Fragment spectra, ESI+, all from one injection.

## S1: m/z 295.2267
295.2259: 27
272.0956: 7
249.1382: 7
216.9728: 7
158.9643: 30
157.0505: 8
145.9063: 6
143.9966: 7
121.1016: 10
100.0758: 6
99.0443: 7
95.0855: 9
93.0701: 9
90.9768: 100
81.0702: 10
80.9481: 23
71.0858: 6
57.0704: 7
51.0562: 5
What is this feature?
Ion formula C18H31O3+; adduct and structure open. A better scan would help confirm this. Some main peaks are unassigned, so the spectrum may be mixed. Elutes at 4.3 min.

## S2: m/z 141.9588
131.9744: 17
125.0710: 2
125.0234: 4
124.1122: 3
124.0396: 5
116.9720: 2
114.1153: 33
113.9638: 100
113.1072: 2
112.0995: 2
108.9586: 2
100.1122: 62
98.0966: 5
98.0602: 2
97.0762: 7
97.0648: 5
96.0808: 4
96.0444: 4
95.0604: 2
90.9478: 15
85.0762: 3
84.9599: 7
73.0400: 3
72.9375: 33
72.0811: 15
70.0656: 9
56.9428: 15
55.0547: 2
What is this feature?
Likely inorganic or metal-containing ion. Elutes at 4.3 min.

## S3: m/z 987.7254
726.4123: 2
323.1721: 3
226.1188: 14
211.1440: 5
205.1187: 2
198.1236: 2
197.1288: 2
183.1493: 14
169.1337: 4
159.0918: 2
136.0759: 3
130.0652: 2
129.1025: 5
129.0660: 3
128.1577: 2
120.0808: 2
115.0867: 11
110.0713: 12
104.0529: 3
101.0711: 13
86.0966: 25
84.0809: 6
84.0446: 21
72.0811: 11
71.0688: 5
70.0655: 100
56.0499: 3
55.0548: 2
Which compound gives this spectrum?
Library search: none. Formula: undetermined. Low-mass fragments fit 129.1025 C6H13N2O+, 115.0867 C5H11N2O+, 110.0713 C5H8N3+, 101.0711 C4H9N2O+, 86.0966 C5H12N+, 84.0809 C5H10N+, 84.0446 C4H6NO+, 72.0811 C4H10N+, 70.0655 C4H8N+. Elutes at 4.3 min.

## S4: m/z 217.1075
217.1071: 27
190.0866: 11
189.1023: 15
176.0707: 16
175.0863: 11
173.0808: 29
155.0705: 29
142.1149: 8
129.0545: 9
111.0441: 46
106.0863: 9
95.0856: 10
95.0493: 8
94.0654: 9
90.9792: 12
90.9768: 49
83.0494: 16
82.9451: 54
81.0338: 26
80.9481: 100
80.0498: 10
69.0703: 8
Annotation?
Tentative composition C10H17O5+. This spectrum alone may not be enough to confirm it. Some main peaks are unassigned, so the spectrum may be mixed. Elutes at 4.3 min.

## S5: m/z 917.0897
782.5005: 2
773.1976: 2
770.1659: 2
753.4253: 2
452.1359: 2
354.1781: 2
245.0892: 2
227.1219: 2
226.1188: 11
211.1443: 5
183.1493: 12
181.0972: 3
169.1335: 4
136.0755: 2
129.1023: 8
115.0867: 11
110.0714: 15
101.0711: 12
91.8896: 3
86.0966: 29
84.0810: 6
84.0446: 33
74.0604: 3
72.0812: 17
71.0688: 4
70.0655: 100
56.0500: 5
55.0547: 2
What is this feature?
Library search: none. Formula: undetermined. Low-mass fragments fit 129.1023 C6H13N2O+, 115.0867 C5H11N2O+, 110.0714 C5H8N3+, 101.0711 C4H9N2O+, 86.0966 C5H12N+, 84.0810 C5H10N+, 84.0446 C4H6NO+, 72.0812 C4H10N+, 70.0655 C4H8N+. Elutes at 4.3 min.

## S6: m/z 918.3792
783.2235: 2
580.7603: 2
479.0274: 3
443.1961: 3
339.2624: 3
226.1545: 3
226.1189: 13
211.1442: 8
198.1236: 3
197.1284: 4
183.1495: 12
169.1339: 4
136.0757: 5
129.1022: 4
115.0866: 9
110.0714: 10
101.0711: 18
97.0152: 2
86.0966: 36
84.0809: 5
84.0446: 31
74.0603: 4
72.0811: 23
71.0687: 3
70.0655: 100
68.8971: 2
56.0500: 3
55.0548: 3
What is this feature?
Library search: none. Formula: undetermined. Low-mass fragments fit 115.0866 C5H11N2O+, 110.0714 C5H8N3+, 101.0711 C4H9N2O+, 86.0966 C5H12N+, 84.0809 C5H10N+, 84.0446 C4H6NO+, 72.0811 C4H10N+, 70.0655 C4H8N+. Elutes at 4.4 min.

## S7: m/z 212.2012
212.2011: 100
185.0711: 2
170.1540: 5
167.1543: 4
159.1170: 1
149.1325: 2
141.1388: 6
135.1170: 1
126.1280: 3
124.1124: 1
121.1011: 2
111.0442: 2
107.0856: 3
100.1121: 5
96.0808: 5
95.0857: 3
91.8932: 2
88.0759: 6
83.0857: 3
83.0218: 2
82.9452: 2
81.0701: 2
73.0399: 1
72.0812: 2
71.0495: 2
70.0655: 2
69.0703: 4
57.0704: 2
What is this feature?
Tentative composition C13H26NO+. Elutes at 4.4 min.
Peak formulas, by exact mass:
- 212.2011 = precursor
- 170.1540 = C10H20NO+ (C3H6 lost)
- 149.1325 = C11H17+ (C2H9NO lost)
- 135.1170 = C10H15+ (C3H11NO lost)
- 126.1280 = C8H16N+ (C5H10O lost)
- 124.1124 = C8H14N+ (C5H12O lost)
- 107.0856 = C8H11+
- 100.1121 = C6H14N+
- 96.0808 = C6H10N+
- 95.0857 = C7H11+
- 88.0759 = C4H10NO+
- 83.0857 = C6H11+
- 81.0701 = C6H9+
- 72.0812 = C4H10N+
- 71.0495 = C4H7O+
- 70.0655 = C4H8N+
- 69.0703 = C5H9+
- 57.0704 = C4H9+

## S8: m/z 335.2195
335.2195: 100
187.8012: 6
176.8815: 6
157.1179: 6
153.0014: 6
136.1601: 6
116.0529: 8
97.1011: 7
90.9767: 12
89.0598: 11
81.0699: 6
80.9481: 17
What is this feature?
Ion formula C18H32NaO4+; adduct and structure open. Another ion of the same compound would help confirm this. Elutes at 4.4 min.

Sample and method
Source: Homo sapiens
Acquired on: Q Exactive
Sample: material: human milk
